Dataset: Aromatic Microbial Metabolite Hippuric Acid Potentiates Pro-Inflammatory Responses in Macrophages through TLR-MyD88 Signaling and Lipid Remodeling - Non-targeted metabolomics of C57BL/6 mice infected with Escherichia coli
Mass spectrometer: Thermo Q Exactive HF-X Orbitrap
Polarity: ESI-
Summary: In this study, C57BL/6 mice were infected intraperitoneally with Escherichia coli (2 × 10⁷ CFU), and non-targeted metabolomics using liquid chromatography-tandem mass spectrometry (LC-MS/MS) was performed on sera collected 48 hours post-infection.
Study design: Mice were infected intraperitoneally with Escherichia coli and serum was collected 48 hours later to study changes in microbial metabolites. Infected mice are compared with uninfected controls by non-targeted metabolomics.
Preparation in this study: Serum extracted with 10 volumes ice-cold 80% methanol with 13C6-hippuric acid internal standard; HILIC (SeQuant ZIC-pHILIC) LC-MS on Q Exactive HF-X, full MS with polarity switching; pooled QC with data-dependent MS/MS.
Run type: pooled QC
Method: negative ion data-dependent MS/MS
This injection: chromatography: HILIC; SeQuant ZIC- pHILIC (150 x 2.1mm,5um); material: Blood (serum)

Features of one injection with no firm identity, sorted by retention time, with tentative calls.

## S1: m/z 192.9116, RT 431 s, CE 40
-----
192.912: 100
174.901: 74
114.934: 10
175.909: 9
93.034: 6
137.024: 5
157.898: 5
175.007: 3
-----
Likely inorganic or metal-containing ion.

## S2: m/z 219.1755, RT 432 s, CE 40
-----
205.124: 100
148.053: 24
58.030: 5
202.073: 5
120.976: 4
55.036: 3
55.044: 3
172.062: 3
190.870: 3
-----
Ion formula probably C15H23O-. Much of the strong signal is not assigned to this ion.

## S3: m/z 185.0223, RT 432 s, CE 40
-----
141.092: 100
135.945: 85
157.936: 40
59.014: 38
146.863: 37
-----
Likely inorganic or metal-containing ion. This scan alone may not settle the call. The spectrum may be mixed.

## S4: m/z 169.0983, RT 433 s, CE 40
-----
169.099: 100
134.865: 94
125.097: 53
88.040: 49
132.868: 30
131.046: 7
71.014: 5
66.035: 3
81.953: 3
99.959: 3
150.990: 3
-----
Ion formula probably C8H13N2O2-. This spectrum alone may not be enough to confirm it. The spectrum may be mixed.

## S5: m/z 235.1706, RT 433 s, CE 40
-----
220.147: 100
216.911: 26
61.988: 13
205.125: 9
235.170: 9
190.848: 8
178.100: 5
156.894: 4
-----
Candidate ion formulas, none certain: C15H23O2- 0.33. The spectrum may be mixed.

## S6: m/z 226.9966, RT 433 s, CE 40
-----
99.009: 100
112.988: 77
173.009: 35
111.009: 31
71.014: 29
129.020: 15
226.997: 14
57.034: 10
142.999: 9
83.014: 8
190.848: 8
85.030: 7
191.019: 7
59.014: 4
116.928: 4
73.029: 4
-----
Ion C6H8ClO7-, likely [M-H]- of C6H9ClO7; structure open.
Assigned peaks: 57.034: C3H5O-; 59.014: C2H3O2-; 71.014: C3H3O2-; 73.029: C3H5O2-; 83.014: C4H3O2-; 85.030: C4H5O2-; 99.009: C4H3O3-; 111.009: C5H3O3-; 112.988: C4HO4-; 129.020: C5H5O4-; 142.999: C5H3O5-; 173.009: C6H5O6-; 191.019: C6H7O7-; 226.997: C6H8ClO7- precursor
Chance of each structure: O=C1OC(C(O)CO)C2(O)OC12O as [M+Cl]- (0.08); 5-[(1S)-1,2-dihydroxyethyl]-4-hydroperoxyoxolane-2,3-dione, O=C1OC(C(O)CO)C(OO)C1=O as [M+Cl]- (0.07); 5-[(1S)-1,2-dihydroxyethyl]-3,3-dihydroxyoxolane-2,4-dione, O=C1OC(C(O)CO)C(=O)C1(O)O as [M+Cl]- (0.06); O=C(O)C(O)C(O)C(Cl)C(O)C(=O)O as [M-H]- (in silico) (0.04); other (0.75)

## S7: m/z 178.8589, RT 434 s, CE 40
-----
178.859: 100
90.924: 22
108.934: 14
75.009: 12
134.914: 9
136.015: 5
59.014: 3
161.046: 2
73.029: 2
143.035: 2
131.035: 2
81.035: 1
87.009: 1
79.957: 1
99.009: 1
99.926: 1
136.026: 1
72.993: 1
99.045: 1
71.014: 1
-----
Unknown. The spectrum may be mixed.

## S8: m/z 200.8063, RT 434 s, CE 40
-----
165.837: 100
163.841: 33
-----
Likely inorganic or metal-containing ion.

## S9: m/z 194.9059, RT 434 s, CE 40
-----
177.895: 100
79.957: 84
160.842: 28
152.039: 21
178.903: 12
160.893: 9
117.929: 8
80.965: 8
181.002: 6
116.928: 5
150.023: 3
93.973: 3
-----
Likely inorganic or metal-containing ion.

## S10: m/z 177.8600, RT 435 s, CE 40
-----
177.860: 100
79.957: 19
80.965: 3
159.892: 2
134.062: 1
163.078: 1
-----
Likely inorganic or metal-containing ion.

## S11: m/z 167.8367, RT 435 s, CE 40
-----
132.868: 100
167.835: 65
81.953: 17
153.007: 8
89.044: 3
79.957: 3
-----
Likely inorganic or metal-containing ion. The spectrum may be mixed.

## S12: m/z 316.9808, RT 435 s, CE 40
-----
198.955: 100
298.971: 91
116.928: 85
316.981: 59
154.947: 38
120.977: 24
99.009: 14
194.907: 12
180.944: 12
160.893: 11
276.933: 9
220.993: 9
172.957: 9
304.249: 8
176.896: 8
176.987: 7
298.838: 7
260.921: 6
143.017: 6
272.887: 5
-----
Likely inorganic or metal-containing ion.

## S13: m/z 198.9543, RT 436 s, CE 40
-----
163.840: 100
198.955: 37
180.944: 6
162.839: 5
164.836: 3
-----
Likely inorganic or metal-containing ion. The spectrum may be mixed.

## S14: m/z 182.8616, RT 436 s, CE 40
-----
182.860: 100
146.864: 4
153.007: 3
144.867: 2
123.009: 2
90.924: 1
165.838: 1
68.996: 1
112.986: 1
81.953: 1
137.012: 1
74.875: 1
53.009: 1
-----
Likely inorganic or metal-containing ion. The spectrum may be mixed.

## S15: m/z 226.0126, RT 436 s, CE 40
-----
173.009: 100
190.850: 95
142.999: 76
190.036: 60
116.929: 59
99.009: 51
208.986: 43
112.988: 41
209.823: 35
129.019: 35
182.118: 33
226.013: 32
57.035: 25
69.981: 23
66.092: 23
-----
Ion formula probably C6H9ClNO6-. This scan alone may not settle the call.
Assigned peaks: 57.035: C3H5O-; 99.009: C4H3O3-; 112.988: C4HO4-; 129.019: C5H5O4-; 142.999: C5H3O5-; 190.036: C6H8NO6-; 208.986: C6H6ClO6-; 226.013: C6H9ClNO6- precursor
Chance of each structure for C6H9NO6 [M+Cl]-: Isosorbide mononitrate, O=[N+]([O-])OC1COC2C(O)COC12 (0.23); other (0.77)

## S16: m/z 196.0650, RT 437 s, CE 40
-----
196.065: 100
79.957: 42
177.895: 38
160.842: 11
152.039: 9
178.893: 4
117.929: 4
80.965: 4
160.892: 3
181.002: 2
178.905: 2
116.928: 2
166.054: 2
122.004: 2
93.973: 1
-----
[M-H]- of C6H15NO4S, probably 3-[2-hydroxyethyl(methyl)amino]propane-1-sulfonic acid, CN(CCO)CCCS(=O)(=O)O.
Assigned peaks: 80.965: HO3S-; 152.039: C4H10NO3S-; 166.054: C5H12NO3S-; 196.065: C6H14NO4S- precursor
Chance of each structure for C6H15NO4S [M-H]-: 3-[2-hydroxyethyl(methyl)amino]propane-1-sulfonic acid, CN(CCO)CCCS(=O)(=O)O (0.74); other (0.26)

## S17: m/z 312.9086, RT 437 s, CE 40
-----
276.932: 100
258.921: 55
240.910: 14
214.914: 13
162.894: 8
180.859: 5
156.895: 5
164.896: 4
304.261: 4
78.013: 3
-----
Likely silver adduct ion: AgC8H4N3O2S-.

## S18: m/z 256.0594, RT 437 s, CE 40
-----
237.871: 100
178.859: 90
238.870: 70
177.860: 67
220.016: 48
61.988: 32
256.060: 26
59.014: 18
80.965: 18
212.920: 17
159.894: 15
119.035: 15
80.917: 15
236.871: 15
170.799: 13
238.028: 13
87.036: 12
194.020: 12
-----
Unassigned.

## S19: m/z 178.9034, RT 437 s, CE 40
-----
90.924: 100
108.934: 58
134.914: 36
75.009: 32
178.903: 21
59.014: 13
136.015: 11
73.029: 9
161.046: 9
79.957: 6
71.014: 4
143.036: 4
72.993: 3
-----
Mass differences fit CO2 to 134.914. The spectrum may be mixed.

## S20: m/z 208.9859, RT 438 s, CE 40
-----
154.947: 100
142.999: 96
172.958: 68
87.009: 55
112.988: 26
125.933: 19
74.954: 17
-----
Ion formula C6H6ClO6-; adduct and structure open. Another ion of the same compound would help confirm this. Much of the strong signal is not assigned to this ion. The spectrum may be mixed.

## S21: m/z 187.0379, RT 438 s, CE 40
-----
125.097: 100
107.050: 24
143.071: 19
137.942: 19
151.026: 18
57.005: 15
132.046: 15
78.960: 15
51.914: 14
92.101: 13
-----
Unknown.

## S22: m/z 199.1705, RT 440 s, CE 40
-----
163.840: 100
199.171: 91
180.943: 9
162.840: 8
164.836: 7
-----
Ion formula probably C12H23O2-. The spectrum may be mixed.
